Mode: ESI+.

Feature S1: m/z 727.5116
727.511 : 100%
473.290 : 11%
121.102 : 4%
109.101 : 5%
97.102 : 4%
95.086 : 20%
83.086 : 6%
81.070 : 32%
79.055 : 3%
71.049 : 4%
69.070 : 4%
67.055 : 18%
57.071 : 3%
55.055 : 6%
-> Tentative composition C42H72NaO8+. Confidence 0.54. It comes off at 10.0 min.
Fragment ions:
55.055 = C4H7+
57.071 = C4H9+
67.055 = C5H7+
69.070 = C5H9+
71.049 = C4H7O+
79.055 = C6H7+
81.070 = C6H9+
83.086 = C6H11+
95.086 = C7H11+
97.102 = C7H13+
109.101 = C8H13+
121.102 = C9H13+
727.511 = C42H72NaO8+ precursor

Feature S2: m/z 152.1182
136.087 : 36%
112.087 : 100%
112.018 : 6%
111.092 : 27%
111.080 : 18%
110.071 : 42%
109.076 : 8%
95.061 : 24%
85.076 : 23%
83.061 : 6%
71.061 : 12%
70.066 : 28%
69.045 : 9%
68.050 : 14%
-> Tentative composition C8H14N3+. Confidence 0.71. It comes off at 10.2 min.
Fragment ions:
68.050 = C4H6N+ (C4H8N2 lost)
69.045 = C3H5N2+ (C5H9N lost)
70.066 = C4H8N+ (C4H6N2 lost)
71.061 = C3H7N2+ (C5H7N lost)
83.061 = C4H7N2+ (C4H7N lost)
85.076 = C4H9N2+ (C4H5N lost)
95.061 = C5H7N2+ (C3H7N lost)
109.076 = C6H9N2+ (C2H5N lost)
110.071 = C5H8N3+ (C3H6 lost)
111.092 = C6H11N2+ (C2H3N lost)
112.087 = C5H10N3+ (C3H4 lost)
136.087 = C7H10N3+ (CH4 lost)

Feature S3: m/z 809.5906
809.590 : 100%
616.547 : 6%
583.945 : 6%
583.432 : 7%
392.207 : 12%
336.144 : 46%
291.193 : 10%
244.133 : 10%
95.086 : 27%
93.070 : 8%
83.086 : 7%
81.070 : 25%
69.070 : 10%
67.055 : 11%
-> By mass alone: 95.086 C7H11+, 93.070 C7H9+, 83.086 C6H11+, 81.070 C6H9+, 69.070 C5H9+, 67.055 C5H7+. No confident formula. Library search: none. It comes off at 10.7 min.

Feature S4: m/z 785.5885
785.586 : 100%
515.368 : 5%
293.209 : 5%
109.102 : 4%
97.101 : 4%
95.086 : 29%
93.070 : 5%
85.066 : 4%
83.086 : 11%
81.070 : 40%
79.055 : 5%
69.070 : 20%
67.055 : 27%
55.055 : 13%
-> By mass alone: 109.102 C8H13+, 97.101 C7H13+, 95.086 C7H11+, 93.070 C7H9+, 85.066 C5H9O+, 83.086 C6H11+, 81.070 C6H9+, 79.055 C6H7+, 69.070 C5H9+, 67.055 C5H7+, 55.055 C4H7+. No confident formula. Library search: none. It comes off at 10.9 min.

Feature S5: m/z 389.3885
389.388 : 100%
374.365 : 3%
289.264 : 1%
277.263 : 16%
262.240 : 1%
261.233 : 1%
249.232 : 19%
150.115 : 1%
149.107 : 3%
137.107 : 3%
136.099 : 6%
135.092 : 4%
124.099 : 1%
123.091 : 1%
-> Tentative composition C26H49N2+. Confidence 0.74. It comes off at 11.2 min.
Fragment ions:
123.091 = C7H11N2+
135.092 = C8H11N2+
136.099 = C8H12N2+•
137.107 = C8H13N2+
149.107 = C9H13N2+
261.233 = C17H29N2+
277.263 = C18H33N2+
289.264 = C19H33N2+
374.365 = C25H46N2+•
389.388 = C26H49N2+ precursor
Candidates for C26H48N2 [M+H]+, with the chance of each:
3,4-didecylbenzene-1,2-diamine, CCCCCCCCCCc1ccc(N)c(N)c1CCCCCCCCCC (0.10)
2,4-didecylbenzene-1,3-diamine, CCCCCCCCCCc1ccc(N)c(CCCCCCCCCC)c1N (0.07)
3,6-didecylbenzene-1,2-diamine, CCCCCCCCCCc1ccc(CCCCCCCCCC)c(N)c1N (0.05)
not listed (0.78)

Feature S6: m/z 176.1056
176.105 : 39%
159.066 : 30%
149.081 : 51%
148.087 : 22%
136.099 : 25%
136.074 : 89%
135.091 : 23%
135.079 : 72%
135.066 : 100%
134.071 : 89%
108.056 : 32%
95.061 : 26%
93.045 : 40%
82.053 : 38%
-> By mass alone: 148.087 C8H10N3+, 135.091 C8H11N2+, 134.071 C7H8N3+, 108.056 C5H6N3+. No confident formula. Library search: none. It comes off at 12.0 min.

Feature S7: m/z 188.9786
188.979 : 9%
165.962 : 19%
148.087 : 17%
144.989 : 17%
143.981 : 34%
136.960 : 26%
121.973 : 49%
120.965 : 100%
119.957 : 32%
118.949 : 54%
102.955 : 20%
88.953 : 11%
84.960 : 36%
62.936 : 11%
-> Likely inorganic or metal-containing ion. Confidence 0.80. It comes off at 12.2 min.

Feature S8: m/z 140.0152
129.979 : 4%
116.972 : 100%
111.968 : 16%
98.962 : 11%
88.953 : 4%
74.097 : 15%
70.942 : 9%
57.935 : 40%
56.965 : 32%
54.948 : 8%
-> Likely inorganic or metal-containing ion. Confidence 0.80. It comes off at 12.3 min.

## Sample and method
Mass spectrometer: Q Exactive Plus
Material: backyard soil
Method: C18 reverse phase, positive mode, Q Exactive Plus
Setting: city
State: OK
Extract: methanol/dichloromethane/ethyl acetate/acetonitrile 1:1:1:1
Study: Universtiy of Oklahoma USA soils 2019
Keywords: soil, citizen science
MassIVE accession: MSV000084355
